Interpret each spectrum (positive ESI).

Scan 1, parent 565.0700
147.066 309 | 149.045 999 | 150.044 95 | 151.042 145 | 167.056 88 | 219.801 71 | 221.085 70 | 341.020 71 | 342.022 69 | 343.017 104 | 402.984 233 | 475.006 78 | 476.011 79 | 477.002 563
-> Reads as siloxane background ion. Confidence 0.95. RT = 844 s

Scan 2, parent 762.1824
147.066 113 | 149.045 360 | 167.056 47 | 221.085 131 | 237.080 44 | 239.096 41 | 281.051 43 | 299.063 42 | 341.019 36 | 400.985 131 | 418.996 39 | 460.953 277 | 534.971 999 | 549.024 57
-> Reads as siloxane background ion. This scan alone may not settle the call. Confidence 0.93. RT = 880 s

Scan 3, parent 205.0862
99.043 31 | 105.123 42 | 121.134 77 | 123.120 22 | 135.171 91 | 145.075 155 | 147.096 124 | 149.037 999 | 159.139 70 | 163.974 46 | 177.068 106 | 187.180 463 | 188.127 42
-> Tentative composition C12H13O3+. This scan alone may not settle the call. Some main peaks are unassigned, so the spectrum may be mixed. RT = 867 s

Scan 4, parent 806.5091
152.007 86 [C3H3N3NaO3+] | 219.175 65 [C15H23O+] | 241.157 64 [C15H22NaO+] | 370.175 311 | 371.178 30 | 588.343 198 | 589.346 35 | 806.510 999 [precursor]
-> [M+Na]+ of C48H69N3O6; a weak lead is CC(C)Cc1cc(Cn2c(=O)n(Cc3cc(CC(C)C)c(O)c(C(C)(C)C)c3)c(=O)n(Cc3cc(CC(C)C)c(O)c(C(C)(C)C)c3)c2=O)cc(C(C)(C)C)c1O or something close to it. Likely class: Benzene and substituted derivatives. Confidence 0.51. RT = 851 s.
Chance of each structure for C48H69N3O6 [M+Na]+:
- Irganox 3114, CC(C)(C)c1cc(Cn2c(=O)n(Cc3cc(C(C)(C)C)c(O)c(C(C)(C)C)c3)c(=O)n(Cc3cc(C(C)(C)C)c(O)c(C(C)(C)C)c3)c2=O)cc(C(C)(C)C)c1O, p=0.30
- CC(C)Cc1cc(Cn2c(=O)n(Cc3cc(CC(C)C)c(O)c(C(C)(C)C)c3)c(=O)n(Cc3cc(CC(C)C)c(O)c(C(C)(C)C)c3)c2=O)cc(C(C)(C)C)c1O, p=0.03
- none of these, p=0.67

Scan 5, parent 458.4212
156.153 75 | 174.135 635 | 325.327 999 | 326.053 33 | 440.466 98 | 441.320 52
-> Tentative composition C27H56NO4+. This scan alone may not settle the call. RT = 872 s

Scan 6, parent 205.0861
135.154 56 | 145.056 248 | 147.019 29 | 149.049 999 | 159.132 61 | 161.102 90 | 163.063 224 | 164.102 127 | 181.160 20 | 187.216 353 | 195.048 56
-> The ion is C12H13O3+. This scan alone may not settle the call. Some main peaks are unassigned, so the spectrum may be mixed. RT = 912 s

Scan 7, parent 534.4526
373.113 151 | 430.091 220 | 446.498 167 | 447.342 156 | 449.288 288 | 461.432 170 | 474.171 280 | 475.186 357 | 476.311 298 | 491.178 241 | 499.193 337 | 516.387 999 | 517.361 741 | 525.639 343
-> Tentative composition C33H60NO4+. This scan alone may not settle the call. Some main peaks are unassigned, so the spectrum may be mixed. RT = 920 s

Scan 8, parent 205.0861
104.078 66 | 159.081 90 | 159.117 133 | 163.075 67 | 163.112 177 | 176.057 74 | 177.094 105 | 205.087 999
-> Tentative composition C12H13O3+. RT = 911 s

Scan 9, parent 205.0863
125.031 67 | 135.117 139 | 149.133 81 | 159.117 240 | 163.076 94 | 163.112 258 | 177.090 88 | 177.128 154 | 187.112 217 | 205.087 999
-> Tentative composition C12H13O3+. This scan alone may not settle the call. RT = 895 s

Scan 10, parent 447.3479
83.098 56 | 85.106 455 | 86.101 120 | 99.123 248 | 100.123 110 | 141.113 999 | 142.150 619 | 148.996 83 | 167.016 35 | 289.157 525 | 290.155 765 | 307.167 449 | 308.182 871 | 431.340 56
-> Tentative composition C28H47O4+. This scan alone may not settle the call. Some main peaks are unassigned, so the spectrum may be mixed. RT = 891 s

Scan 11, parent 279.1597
149.024 999 [C8H5O3+] | 279.159 33 [precursor]
-> Likely formula C16H22O4 ([M+H]+, ion C16H23O4+). Confidence 0.81. RT = 870 s.
Chance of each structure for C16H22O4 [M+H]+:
- Octyl hydrogen phthalate, CCCCCCCCOC(=O)c1ccccc1C(=O)O, p=0.28
- Dibutyl phthalate, CCCCOC(=O)c1ccccc1C(=O)OCCCC, p=0.07
- Diisobutyl phthalate, CC(C)COC(=O)c1ccccc1C(=O)OCC(C)C, p=0.07
- none of these, p=0.58

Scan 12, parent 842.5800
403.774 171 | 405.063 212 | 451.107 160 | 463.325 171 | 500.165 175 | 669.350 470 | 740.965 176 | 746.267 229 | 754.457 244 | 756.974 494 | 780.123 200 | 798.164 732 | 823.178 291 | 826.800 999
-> Tentative composition C50H76N5O6+. Another ion of the same compound would help confirm this. Some main peaks are unassigned, so the spectrum may be mixed. RT = 851 s

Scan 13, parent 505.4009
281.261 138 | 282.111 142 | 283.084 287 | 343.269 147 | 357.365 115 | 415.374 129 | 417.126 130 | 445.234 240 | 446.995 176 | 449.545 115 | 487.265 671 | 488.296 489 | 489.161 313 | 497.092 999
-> Tentative composition C30H53N2O4+. This scan alone may not settle the call. Some main peaks are unassigned, so the spectrum may be mixed. RT = 905 s

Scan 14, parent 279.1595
149.024 999 [C8H5O3+] | 261.147 23 | 279.159 49 [precursor]
-> Likely formula C16H22O4 ([M+H]+, ion C16H23O4+). Confidence 0.78. RT = 916 s.
Chance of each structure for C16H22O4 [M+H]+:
- Dibutyl phthalate, CCCCOC(=O)c1ccccc1C(=O)OCCCC, p=0.30
- Octyl hydrogen phthalate, CCCCCCCCOC(=O)c1ccccc1C(=O)O, p=0.06
- Diisobutyl phthalate, CC(C)COC(=O)c1ccccc1C(=O)OCC(C)C, p=0.05
- none of these, p=0.59

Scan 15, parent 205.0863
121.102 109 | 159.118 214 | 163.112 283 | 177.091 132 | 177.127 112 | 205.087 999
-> Tentative composition C12H13O3+. This scan alone may not settle the call. RT = 878 s

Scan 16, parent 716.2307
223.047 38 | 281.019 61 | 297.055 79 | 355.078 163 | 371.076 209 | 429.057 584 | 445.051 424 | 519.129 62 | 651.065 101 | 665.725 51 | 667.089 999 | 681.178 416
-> Reads as siloxane background ion. This scan alone may not settle the call. Confidence 0.93. RT = 903 s

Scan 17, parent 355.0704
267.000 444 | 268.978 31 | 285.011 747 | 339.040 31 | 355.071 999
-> Reads as siloxane background ion. Confidence 0.95. RT = 907 s

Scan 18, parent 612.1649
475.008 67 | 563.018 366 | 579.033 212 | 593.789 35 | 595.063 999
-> Reads as siloxane background ion. This scan alone may not settle the call. Confidence 0.93. RT = 847 s

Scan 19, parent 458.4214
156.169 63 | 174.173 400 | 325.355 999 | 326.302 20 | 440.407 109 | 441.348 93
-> The ion is C27H56NO4+. This scan alone may not settle the call. RT = 895 s

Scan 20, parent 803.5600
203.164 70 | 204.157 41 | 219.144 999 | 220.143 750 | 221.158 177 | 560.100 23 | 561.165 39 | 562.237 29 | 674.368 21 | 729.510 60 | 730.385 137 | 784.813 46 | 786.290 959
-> Tentative composition C48H73N4O6+. What was isolated is the M+2 isotope of that ion. RT = 853 s

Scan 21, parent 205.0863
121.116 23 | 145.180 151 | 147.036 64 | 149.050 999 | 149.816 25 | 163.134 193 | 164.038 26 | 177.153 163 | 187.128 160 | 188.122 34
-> Tentative composition C12H13O3+. This scan alone may not settle the call. Some main peaks are unassigned, so the spectrum may be mixed. RT = 896 s

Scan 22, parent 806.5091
241.173 62 | 370.161 445 [C28H20N+] | 588.322 999 [C36H43N3NaO3+]
-> Likely formula C48H69N3O6 ([M+Na]+, ion C48H69N3NaO6+). Likely class: Benzene and substituted derivatives. This scan alone may not settle the call. Confidence 0.75. RT = 861 s.
Chance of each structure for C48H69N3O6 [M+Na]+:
- Irganox 3114, CC(C)(C)c1cc(Cn2c(=O)n(Cc3cc(C(C)(C)C)c(O)c(C(C)(C)C)c3)c(=O)n(Cc3cc(C(C)(C)C)c(O)c(C(C)(C)C)c3)c2=O)cc(C(C)(C)C)c1O, p=0.30
- none of these, p=0.70

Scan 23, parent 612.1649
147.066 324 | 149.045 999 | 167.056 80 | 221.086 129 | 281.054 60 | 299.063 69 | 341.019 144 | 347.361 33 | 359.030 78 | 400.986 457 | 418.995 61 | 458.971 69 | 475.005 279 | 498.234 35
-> Reads as siloxane background ion. Confidence 0.95. RT = 847 s

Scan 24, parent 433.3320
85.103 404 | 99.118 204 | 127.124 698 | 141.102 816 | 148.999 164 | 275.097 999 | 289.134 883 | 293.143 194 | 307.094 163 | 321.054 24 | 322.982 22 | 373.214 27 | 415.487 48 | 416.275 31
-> Tentative composition C27H45O4+. This scan alone may not settle the call. Some main peaks are unassigned, so the spectrum may be mixed. RT = 877 s

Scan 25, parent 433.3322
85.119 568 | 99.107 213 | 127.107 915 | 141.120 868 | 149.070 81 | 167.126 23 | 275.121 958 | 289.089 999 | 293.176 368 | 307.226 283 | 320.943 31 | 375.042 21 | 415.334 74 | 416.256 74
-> Tentative composition C27H45O4+. Some main peaks are unassigned, so the spectrum may be mixed. RT = 848 s

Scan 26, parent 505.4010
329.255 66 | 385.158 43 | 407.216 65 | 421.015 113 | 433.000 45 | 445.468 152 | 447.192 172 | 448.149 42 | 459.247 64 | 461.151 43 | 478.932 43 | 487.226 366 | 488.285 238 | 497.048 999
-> Tentative composition C30H53N2O4+. This scan alone may not settle the call. Some main peaks are unassigned, so the spectrum may be mixed. RT = 891 s

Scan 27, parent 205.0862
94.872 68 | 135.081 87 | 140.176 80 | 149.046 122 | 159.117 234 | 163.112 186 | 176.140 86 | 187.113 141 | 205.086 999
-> Tentative composition C12H13O3+. This scan alone may not settle the call. RT = 866 s

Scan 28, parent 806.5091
152.007 66 [C3H3N3NaO3+] | 219.175 48 [C15H23O+] | 241.157 47 [C15H22NaO+] | 370.175 253 [C18H25N3NaO4+] | 588.343 166 | 806.510 999 [precursor]
-> [M+Na]+ of C48H69N3O6; a weak lead is CC(C)Cc1cc(Cn2c(=O)n(Cc3cc(CC(C)C)c(O)c(C(C)(C)C)c3)c(=O)n(Cc3cc(CC(C)C)c(O)c(C(C)(C)C)c3)c2=O)cc(C(C)(C)C)c1O or something close to it. Confidence 0.51. RT = 861 s.
Chance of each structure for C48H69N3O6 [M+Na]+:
- Irganox 3114, CC(C)(C)c1cc(Cn2c(=O)n(Cc3cc(C(C)(C)C)c(O)c(C(C)(C)C)c3)c(=O)n(Cc3cc(C(C)(C)C)c(O)c(C(C)(C)C)c3)c2=O)cc(C(C)(C)C)c1O, p=0.30
- CC(C)Cc1cc(Cn2c(=O)n(Cc3cc(CC(C)C)c(O)c(C(C)(C)C)c3)c(=O)n(Cc3cc(CC(C)C)c(O)c(C(C)(C)C)c3)c2=O)cc(C(C)(C)C)c1O, p=0.03
- none of these, p=0.67

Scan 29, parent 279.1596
149.024 999 [C8H5O3+]
-> Likely formula C16H22O4 ([M+H]+, ion C16H23O4+). Likely class: Benzene and substituted derivatives. Confidence 0.78. RT = 890 s.
Chance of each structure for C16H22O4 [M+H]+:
- Dibutyl phthalate, CCCCOC(=O)c1ccccc1C(=O)OCCCC, p=0.30
- Octyl hydrogen phthalate, CCCCCCCCOC(=O)c1ccccc1C(=O)O, p=0.06
- Diisobutyl phthalate, CC(C)COC(=O)c1ccccc1C(=O)OCC(C)C, p=0.06
- none of these, p=0.58

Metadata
Sample origin: Homo sapiens
Acquired on: LTQ Velos ETD
Method: LC-MS/MS lipidomics, positive mode
Material: cerebrospinal fluid
Clinical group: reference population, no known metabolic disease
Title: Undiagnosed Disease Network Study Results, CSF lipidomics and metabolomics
